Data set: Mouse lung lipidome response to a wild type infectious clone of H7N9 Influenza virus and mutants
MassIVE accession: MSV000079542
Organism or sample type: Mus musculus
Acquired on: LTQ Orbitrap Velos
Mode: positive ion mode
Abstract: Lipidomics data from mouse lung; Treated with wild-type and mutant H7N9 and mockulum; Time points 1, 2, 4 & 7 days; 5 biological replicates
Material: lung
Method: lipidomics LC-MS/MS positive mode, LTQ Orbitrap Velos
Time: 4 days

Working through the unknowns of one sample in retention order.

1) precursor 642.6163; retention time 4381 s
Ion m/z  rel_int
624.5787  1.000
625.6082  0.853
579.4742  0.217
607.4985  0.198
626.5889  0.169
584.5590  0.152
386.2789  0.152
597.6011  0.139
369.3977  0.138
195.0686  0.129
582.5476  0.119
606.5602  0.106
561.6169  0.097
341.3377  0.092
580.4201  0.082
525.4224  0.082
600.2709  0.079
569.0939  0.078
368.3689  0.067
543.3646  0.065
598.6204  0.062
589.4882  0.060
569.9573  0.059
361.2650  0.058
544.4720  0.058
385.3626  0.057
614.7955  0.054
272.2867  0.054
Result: Ion formula probably C43H80NO2+.

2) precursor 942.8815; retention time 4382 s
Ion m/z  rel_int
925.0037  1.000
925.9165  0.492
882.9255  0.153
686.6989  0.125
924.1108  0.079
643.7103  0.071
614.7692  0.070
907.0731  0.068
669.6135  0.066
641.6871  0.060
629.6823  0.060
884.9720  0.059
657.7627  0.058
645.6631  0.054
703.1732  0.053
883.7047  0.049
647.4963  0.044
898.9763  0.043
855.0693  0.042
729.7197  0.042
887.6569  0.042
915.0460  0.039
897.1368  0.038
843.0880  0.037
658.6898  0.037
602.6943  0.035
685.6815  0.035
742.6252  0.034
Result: Ion formula probably C61H116NO5+. Another ion of the same compound would help confirm this.

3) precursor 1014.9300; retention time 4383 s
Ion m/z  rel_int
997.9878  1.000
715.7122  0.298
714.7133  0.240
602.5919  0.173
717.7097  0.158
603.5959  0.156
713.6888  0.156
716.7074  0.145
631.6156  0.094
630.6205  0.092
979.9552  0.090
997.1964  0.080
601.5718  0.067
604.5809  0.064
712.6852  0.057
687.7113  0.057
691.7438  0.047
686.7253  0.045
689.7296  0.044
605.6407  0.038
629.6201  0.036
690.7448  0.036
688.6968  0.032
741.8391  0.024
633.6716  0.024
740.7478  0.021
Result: Ion formula probably C65H122NO6+. What was isolated is the M+2 isotope of that ion.

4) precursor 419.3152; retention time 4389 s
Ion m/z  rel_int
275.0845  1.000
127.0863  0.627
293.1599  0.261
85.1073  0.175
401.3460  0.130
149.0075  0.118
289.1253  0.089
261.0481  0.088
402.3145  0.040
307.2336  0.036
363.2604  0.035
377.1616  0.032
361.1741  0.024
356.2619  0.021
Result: Composition C26H43O4+; not identified further. This scan alone may not settle the call. Much of the strong signal is not assigned to this ion.

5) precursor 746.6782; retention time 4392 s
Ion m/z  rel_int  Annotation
369.3600  1.000
728.6792  0.577
729.6791  0.445  C51H87NO+•
184.0348  0.444
605.6775  0.327
710.7734  0.097
547.4546  0.067
686.6132  0.066
711.7662  0.060
688.7855  0.050
700.7772  0.048
714.5800  0.035
616.5499  0.035
647.5620  0.033
730.5521  0.027
683.0701  0.025
620.7013  0.025
283.2358  0.023
692.3439  0.023
690.8452  0.023
361.8438  0.023
671.5637  0.022
275.2592  0.021
370.3064  0.021
367.2092  0.020
Result: Ion formula probably C51H88NO2+.

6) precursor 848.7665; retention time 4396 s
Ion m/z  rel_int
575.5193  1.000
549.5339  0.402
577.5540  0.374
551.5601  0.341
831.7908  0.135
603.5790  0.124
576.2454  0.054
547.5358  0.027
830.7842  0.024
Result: Ion formula probably C53H102NO6+. This scan alone may not settle the call.

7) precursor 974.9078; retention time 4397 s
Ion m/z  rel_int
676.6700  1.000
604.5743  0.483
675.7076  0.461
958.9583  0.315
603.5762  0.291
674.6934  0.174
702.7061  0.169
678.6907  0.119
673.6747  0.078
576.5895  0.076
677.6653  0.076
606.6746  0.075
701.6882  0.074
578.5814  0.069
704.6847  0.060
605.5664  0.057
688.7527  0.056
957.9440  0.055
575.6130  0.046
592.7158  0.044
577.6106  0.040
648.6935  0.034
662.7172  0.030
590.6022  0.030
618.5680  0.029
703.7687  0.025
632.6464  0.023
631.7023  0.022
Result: Ion formula probably C62H120NO6+.

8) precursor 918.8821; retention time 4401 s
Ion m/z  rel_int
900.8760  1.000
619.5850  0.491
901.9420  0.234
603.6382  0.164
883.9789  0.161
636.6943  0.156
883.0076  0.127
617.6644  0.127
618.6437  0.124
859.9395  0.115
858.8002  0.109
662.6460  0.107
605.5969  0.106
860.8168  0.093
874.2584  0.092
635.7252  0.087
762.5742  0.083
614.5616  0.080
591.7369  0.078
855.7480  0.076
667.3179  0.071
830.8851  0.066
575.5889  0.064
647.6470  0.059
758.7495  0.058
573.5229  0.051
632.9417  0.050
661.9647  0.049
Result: Tentatively CCCCCCC=CCCCCCCCC(=O)OCCCCCCCCCCCCCCCCCCCCC(=O)NC(CO)C(O)CCCCCCCCCCCCCCCCCCC or a related isomer (C59H115NO5, [M+H]+).

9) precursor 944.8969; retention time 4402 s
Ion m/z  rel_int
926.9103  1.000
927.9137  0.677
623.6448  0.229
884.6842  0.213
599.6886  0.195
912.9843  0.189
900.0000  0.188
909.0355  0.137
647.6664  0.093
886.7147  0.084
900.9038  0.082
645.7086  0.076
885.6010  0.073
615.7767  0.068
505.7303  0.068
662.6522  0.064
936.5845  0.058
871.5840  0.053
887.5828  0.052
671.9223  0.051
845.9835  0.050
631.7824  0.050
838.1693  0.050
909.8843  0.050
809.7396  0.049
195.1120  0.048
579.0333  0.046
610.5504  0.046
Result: Ion formula probably C61H118NO5+. This scan alone may not settle the call. Much of the strong signal is not assigned to this ion.

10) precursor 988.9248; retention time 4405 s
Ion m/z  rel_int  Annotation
689.6671  1.000
687.6801  0.635
605.5769  0.598
971.9265  0.335  C63H121NO5+•
603.5829  0.268
715.7001  0.252
577.5422  0.235
661.6624  0.087
633.6516  0.044  C43H85O2+
631.5756  0.034
690.4292  0.033
Result: Ion formula probably C63H122NO6+. This scan alone may not settle the call.

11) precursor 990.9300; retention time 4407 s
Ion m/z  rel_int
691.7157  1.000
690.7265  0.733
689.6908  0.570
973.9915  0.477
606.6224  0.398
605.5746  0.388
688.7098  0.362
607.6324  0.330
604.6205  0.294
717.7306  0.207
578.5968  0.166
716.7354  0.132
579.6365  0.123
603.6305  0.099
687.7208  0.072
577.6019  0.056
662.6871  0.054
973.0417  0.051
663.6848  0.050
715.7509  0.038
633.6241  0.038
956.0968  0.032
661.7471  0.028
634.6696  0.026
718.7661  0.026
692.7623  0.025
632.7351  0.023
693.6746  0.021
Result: Ion formula probably C63H122NO6+. What was isolated is the M+2 isotope of that ion.

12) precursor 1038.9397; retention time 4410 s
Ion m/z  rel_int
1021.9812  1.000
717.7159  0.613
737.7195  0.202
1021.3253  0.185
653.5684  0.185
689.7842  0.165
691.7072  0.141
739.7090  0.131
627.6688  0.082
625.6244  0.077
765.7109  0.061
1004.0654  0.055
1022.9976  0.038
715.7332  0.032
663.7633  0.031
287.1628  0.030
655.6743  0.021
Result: Ion formula probably C67H124NO6+.

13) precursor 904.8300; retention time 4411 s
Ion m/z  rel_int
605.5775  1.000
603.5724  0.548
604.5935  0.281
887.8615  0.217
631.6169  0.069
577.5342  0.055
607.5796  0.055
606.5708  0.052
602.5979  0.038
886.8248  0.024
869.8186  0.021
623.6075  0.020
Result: Ion formula probably C57H110NO6+.

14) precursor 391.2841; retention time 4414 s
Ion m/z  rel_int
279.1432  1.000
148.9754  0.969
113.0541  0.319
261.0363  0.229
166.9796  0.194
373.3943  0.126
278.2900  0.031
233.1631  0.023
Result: Ion formula probably C24H39O4+. This scan alone may not settle the call. Much of the strong signal is not assigned to this ion.

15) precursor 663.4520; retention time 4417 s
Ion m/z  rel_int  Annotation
495.2657  1.000  C30H40O4P+
551.3279  0.628  C34H48O4P+
607.3909  0.146  C38H56O4P+
439.2028  0.139  C26H32O4P+
Result: Likely Tris(2,4-di-tert-butylphenyl)phosphate, CC(C)(C)c1ccc(OP(=O)(Oc2ccc(C(C)(C)C)cc2C(C)(C)C)Oc2ccc(C(C)(C)C)cc2C(C)(C)C)c(C(C)(C)C)c1 (C42H63O4P, [M+H]+). Class: Organic phosphoric acids and derivatives.
Candidates for C42H63O4P [M+H]+, with the chance of each: Tris(2,4-di-tert-butylphenyl)phosphate, CC(C)(C)c1ccc(OP(=O)(Oc2ccc(C(C)(C)C)cc2C(C)(C)C)Oc2ccc(C(C)(C)C)cc2C(C)(C)C)c(C(C)(C)C)c1 80%; tris(3,5-ditert-butylphenyl) phosphate, CC(C)(C)c1cc(OP(=O)(Oc2cc(C(C)(C)C)cc(C(C)(C)C)c2)Oc2cc(C(C)(C)C)cc(C(C)(C)C)c2)cc(C(C)(C)C)c1 4%; other 16%

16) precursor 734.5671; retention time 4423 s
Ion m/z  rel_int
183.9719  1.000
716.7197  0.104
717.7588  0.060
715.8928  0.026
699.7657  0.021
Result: Ion formula probably C40H81NO8P+. This scan alone may not settle the call. Much of the strong signal is not assigned to this ion.

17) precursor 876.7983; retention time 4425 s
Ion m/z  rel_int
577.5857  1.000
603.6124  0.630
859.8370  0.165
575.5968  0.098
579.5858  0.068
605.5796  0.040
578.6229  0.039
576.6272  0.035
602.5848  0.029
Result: Composition C55H106NO6+; not identified further. This scan alone may not settle the call. Much of the strong signal is not assigned to this ion.

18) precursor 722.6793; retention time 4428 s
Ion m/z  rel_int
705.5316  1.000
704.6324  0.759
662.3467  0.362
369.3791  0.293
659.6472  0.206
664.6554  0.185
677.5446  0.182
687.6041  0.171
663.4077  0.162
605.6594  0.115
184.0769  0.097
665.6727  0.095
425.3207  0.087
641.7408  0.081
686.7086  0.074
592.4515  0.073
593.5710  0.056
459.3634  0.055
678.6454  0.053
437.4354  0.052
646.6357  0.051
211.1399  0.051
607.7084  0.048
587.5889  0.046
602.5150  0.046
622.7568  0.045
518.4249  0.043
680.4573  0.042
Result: Ion formula probably C49H88NO2+. This scan alone may not settle the call. Much of the strong signal is not assigned to this ion.

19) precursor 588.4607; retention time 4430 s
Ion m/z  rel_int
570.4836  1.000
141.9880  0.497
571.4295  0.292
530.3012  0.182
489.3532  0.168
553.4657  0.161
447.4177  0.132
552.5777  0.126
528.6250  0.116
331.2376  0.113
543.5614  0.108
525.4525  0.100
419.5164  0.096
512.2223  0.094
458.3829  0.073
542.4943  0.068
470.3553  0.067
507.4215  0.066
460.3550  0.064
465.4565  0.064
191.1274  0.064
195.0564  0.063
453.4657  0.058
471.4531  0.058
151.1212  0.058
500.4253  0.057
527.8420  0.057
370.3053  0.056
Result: Ion formula probably C36H62NO5+.
